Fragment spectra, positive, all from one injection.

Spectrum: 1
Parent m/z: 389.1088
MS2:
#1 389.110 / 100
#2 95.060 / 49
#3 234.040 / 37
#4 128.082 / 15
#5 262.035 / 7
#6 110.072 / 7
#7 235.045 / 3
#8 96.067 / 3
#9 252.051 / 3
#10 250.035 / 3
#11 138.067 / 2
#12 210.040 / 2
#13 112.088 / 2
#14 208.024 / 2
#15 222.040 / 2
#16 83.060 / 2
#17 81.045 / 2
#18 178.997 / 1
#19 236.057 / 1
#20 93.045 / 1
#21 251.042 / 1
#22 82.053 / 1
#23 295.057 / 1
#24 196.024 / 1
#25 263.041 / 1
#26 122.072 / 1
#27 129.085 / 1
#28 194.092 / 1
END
Reads as metal adduct ion. Estimated probability 0.58. tR 5.7 min.

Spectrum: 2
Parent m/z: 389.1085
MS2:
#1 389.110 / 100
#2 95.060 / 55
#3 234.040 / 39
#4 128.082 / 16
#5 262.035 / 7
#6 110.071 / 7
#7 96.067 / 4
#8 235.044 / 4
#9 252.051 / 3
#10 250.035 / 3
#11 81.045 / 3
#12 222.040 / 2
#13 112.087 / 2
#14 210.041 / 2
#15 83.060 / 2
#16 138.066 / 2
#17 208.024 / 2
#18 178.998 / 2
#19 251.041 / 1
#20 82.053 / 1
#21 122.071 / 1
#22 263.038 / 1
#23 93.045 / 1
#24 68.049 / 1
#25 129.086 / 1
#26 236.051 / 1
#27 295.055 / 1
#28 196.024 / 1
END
Reads as metal adduct ion. Estimated probability 0.58. tR 5.8 min.

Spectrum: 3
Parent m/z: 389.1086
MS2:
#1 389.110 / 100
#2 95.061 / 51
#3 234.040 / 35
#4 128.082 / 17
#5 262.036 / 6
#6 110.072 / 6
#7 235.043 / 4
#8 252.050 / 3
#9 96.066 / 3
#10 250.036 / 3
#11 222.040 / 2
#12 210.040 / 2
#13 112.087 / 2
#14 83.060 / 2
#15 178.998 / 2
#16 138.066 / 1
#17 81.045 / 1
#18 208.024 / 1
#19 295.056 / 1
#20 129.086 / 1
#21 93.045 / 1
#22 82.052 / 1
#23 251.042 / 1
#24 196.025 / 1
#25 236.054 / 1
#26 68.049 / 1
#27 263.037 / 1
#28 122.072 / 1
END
Reads as metal adduct ion. Estimated probability 0.58. tR 5.8 min.

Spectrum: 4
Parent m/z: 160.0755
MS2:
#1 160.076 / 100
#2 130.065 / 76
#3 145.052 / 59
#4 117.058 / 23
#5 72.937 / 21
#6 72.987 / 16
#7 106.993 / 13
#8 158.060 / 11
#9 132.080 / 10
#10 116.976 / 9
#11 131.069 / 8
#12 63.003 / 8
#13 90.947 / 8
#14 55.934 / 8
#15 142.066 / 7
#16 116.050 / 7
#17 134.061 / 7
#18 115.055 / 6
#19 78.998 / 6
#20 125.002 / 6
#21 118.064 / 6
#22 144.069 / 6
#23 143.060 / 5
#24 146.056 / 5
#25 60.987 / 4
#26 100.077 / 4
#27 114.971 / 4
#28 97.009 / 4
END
Likely formula C10H9NO ([M+H]+, ion C10H10NO+). Estimated probability 0.77. tR 5.9 min.
Peaks:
160.076: C10H10NO+ (precursor)
145.052: C9H7NO+•
142.066: C10H8N+ (loss of H2O)
134.061: C8H8NO+ (loss of C2H2)
132.080: C9H10N+ (loss of CO)
130.065: C9H8N+ (loss of CH2O)
117.058: C8H7N+•
116.050: C8H6N+ (loss of C2H4O)
115.055: C9H7+ (loss of CH3NO)

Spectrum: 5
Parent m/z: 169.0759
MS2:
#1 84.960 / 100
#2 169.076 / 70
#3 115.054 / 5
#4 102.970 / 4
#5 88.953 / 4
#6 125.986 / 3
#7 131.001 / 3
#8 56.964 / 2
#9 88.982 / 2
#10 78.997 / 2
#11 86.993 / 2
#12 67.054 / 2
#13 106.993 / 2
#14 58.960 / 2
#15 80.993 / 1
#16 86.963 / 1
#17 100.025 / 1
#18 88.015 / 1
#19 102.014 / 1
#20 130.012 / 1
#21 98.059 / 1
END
Reads as calcium adduct ion (CaC5H13N4+). Estimated probability 0.55. tR 5.9 min.

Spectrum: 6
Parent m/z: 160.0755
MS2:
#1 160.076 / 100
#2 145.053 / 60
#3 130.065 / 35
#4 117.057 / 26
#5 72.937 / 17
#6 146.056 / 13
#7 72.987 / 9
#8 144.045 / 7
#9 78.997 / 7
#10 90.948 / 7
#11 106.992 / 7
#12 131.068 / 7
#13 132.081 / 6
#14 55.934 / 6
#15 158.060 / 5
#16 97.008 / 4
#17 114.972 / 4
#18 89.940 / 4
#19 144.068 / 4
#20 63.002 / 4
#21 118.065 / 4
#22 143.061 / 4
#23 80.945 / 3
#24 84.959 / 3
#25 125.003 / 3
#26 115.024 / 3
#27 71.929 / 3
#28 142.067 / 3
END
Likely formula C10H9NO ([M+H]+, ion C10H10NO+). Estimated probability 0.77. tR 5.9 min.
Peaks:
160.076: C10H10NO+ (precursor)
145.053: C9H7NO+•
144.045: C9H6NO+ (loss of CH4)
132.081: C9H10N+ (loss of CO)
130.065: C9H8N+ (loss of CH2O)
118.065: C8H8N+ (loss of C2H2O)
117.057: C8H7N+•

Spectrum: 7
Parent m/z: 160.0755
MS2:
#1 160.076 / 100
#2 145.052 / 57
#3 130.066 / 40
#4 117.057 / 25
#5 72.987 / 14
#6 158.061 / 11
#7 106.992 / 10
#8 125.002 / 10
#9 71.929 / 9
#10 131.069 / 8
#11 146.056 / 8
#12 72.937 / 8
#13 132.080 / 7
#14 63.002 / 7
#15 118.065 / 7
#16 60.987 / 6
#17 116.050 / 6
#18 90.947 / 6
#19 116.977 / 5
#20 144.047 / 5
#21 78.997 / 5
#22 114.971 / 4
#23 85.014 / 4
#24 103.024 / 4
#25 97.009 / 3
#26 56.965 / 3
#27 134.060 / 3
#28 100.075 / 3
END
Likely formula C10H9NO ([M+H]+, ion C10H10NO+). Estimated probability 0.77. tR 6.0 min.
Peaks:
160.076: C10H10NO+ (precursor)
145.052: C9H7NO+•
134.060: C8H8NO+ (loss of C2H2)
130.066: C9H8N+ (loss of CH2O)
118.065: C8H8N+ (loss of C2H2O)
117.057: C8H7N+•
116.050: C8H6N+ (loss of C2H4O)

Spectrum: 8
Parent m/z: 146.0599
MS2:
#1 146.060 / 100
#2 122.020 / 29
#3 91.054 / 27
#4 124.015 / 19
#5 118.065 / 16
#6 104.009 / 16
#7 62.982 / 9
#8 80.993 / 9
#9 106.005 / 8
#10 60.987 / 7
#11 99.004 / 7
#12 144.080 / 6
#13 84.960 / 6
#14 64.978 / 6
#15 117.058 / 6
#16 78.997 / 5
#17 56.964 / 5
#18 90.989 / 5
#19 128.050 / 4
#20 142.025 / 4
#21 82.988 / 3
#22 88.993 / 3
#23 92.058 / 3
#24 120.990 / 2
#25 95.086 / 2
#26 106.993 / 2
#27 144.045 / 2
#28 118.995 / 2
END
Composition C9H8NO+; not identified further. tR 6.0 min.

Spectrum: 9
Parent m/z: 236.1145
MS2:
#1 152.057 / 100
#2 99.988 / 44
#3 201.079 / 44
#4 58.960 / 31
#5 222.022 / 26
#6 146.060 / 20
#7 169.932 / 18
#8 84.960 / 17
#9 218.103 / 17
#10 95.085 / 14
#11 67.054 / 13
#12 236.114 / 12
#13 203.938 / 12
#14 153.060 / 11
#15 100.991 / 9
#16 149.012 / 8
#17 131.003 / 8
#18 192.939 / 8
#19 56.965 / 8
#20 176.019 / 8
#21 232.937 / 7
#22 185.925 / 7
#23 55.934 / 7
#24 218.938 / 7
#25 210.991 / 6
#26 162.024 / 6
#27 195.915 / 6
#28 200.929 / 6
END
Precursor loses H2O + NH3 to 201.079. By mass alone: 95.085 C7H11+, 67.054 C5H7+. tR 6.0 min.

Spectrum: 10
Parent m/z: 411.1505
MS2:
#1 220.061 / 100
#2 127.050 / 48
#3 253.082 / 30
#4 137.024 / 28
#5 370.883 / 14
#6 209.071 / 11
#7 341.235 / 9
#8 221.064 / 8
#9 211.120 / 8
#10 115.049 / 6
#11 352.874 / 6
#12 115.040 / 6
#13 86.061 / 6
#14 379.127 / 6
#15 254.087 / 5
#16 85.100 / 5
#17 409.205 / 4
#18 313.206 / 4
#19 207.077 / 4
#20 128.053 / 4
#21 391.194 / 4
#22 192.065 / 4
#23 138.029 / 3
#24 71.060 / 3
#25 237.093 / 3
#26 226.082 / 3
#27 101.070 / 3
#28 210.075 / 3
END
By mass alone: 127.050 C5H7N2O2+, 86.061 C4H8NO+. Formula candidates: C17H23N4O8+, score 0.24. tR 6.0 min.

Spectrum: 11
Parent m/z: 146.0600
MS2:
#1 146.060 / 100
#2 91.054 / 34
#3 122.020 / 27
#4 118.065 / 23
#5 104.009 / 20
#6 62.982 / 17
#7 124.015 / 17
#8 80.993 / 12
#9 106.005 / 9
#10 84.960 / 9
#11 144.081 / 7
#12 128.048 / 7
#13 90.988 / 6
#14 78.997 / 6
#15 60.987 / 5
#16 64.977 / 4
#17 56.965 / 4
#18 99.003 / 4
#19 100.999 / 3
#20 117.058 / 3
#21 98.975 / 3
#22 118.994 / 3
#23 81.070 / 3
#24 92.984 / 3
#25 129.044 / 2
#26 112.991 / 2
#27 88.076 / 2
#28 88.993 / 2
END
Composition C9H8NO+; not identified further. tR 6.0 min.

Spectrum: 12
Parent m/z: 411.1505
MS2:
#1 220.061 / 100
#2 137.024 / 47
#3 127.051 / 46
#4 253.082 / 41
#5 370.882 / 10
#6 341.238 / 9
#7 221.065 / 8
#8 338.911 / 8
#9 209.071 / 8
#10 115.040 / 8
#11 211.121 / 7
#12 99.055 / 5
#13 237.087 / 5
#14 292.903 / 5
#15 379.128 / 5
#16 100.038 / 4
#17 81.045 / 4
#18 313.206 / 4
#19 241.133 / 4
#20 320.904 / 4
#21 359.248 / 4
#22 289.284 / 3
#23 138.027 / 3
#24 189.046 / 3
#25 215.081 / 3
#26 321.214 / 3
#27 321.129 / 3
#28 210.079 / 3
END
Formula candidates: C17H23N4O8+, score 0.54. If right, neutral C17H22N4O8, [M+H]+. Under C17H23N4O8+: fragments: 253.082 C11H13N2O5+, 237.087 C11H13N2O4+, 220.061 C11H10NO4+, 209.071 C13H9N2O+, 137.024 C7H5O3+, 127.051 C5H7N2O2+, 115.040 C5H7O3+, 99.055 C4H7N2O+. tR 6.1 min.

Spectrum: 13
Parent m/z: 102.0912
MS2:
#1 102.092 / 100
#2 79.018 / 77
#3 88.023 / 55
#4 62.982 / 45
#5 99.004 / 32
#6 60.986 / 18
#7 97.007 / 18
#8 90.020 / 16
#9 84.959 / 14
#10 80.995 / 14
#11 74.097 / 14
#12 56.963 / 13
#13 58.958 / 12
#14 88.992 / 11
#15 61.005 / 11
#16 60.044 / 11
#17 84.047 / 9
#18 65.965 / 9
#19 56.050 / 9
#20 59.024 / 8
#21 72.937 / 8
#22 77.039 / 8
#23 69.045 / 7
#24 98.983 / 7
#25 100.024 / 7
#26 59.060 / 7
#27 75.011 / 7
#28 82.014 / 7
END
Ion formula probably C5H12NO+. Some main peaks are unassigned, so the spectrum may be mixed. tR 6.1 min.

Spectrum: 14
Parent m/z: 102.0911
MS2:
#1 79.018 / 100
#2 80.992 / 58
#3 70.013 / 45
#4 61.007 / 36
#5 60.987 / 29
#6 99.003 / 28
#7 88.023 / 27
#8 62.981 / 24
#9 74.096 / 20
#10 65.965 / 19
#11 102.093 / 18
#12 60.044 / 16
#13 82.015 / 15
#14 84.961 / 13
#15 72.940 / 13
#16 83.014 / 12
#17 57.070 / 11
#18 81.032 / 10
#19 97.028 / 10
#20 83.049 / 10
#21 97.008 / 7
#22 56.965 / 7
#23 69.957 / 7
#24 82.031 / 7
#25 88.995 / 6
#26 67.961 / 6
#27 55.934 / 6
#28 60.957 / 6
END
Ion formula probably C5H12NO+. Some main peaks are unassigned, so the spectrum may be mixed. tR 6.1 min.

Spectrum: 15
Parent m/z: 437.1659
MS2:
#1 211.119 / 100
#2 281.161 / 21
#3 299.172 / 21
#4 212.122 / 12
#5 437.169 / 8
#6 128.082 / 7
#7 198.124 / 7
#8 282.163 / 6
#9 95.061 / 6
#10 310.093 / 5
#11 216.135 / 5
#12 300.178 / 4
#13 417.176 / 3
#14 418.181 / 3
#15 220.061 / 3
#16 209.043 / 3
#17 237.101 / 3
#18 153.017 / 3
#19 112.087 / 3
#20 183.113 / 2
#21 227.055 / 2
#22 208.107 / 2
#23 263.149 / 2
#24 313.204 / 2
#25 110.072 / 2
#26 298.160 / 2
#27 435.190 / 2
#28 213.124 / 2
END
By mass alone: 128.082 C5H10N3O+, 95.061 C5H7N2+. tR 6.3 min.

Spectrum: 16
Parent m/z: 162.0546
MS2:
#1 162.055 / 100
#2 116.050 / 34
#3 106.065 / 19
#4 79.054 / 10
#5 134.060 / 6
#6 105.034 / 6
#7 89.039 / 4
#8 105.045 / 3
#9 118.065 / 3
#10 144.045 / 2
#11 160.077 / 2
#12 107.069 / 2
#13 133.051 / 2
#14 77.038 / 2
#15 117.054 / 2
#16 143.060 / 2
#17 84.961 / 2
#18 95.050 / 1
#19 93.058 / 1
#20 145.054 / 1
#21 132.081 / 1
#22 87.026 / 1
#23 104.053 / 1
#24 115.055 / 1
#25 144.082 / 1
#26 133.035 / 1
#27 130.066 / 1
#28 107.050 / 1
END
Likely formula C9H7NO2 ([M+H]+, ion C9H8NO2+). Estimated probability 0.90. tR 6.3 min.
Peaks:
162.055: C9H8NO2+ (precursor)
144.045: C9H6NO+ (loss of H2O)
134.060: C8H8NO+ (loss of CO)
118.065: C8H8N+ (loss of CO2)
116.050: C8H6N+ (loss of CH2O2)
106.065: C7H8N+ (loss of C2O2)
105.034: C7H5O+ (loss of C2H3NO)
95.050: C6H7O+ (loss of C3HNO)
89.039: C7H5+ (loss of C2H3NO2)
79.054: C6H7+ (loss of C3HNO2)
77.038: C6H5+ (loss of C3H3NO2)

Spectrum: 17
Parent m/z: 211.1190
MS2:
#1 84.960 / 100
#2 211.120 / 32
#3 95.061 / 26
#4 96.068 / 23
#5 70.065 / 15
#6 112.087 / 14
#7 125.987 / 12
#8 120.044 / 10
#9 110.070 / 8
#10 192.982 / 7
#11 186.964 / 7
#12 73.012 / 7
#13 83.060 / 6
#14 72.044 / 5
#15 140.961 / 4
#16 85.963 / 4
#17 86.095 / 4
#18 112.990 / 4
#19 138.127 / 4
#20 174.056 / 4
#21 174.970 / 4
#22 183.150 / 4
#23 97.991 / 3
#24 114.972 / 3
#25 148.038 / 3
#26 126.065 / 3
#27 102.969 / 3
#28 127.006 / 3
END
Ion formula probably C9H15N4O2+. tR 6.4 min.

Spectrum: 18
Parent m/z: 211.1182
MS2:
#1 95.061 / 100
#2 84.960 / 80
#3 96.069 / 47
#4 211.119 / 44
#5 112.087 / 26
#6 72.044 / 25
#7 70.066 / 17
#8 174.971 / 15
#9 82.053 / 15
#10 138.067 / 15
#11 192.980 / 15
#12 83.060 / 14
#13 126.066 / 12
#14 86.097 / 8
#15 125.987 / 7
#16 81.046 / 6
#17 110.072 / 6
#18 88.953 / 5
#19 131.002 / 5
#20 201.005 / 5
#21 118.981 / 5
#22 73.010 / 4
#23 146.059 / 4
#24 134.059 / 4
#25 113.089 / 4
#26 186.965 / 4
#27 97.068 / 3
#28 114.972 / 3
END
Ion formula probably C9H15N4O2+. Estimated probability 0.54. tR 6.4 min.
Peaks:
211.119: C9H15N4O2+ (precursor)
138.067: C6H8N3O+ (loss of C3H7NO)
126.066: C5H8N3O+ (loss of C4H7NO)
112.087: C5H10N3+ (loss of C4H5NO2)
110.072: C5H8N3+ (loss of C4H7NO2)
95.061: C5H7N2+ (loss of C4H8N2O2)
86.097: C5H12N+ (loss of C4H3N3O2)
83.060: C4H7N2+ (loss of C5H8N2O2)
81.046: C4H5N2+ (loss of C5H10N2O2)
72.044: C3H6NO+ (loss of C6H9N3O)
70.066: C4H8N+ (loss of C5H7N3O2)

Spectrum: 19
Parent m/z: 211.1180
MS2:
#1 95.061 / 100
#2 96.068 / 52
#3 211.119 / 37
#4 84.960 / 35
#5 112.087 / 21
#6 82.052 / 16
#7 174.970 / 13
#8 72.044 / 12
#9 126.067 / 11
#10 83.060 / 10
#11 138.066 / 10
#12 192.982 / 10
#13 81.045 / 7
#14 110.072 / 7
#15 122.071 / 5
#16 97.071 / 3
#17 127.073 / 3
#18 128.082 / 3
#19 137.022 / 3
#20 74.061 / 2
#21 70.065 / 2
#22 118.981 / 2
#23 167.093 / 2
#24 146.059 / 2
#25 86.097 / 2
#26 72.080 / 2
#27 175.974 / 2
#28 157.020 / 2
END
Ion formula probably C9H15N4O2+. Estimated probability 0.54. tR 6.4 min.
Peaks:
211.119: C9H15N4O2+ (precursor)
138.066: C6H8N3O+ (loss of C3H7NO)
126.067: C5H8N3O+ (loss of C4H7NO)
122.071: C6H8N3+ (loss of C3H7NO2)
112.087: C5H10N3+ (loss of C4H5NO2)
110.072: C5H8N3+ (loss of C4H7NO2)
95.061: C5H7N2+ (loss of C4H8N2O2)
83.060: C4H7N2+ (loss of C5H8N2O2)
81.045: C4H5N2+ (loss of C5H10N2O2)
72.044: C3H6NO+ (loss of C6H9N3O)

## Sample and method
Organism or sample type: Pseudomonas putida
Instrument: maXis
Preparation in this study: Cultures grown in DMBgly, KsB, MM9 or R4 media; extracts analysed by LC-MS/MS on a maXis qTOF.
Strain: BW11M1
Medium: DMBgly
Title: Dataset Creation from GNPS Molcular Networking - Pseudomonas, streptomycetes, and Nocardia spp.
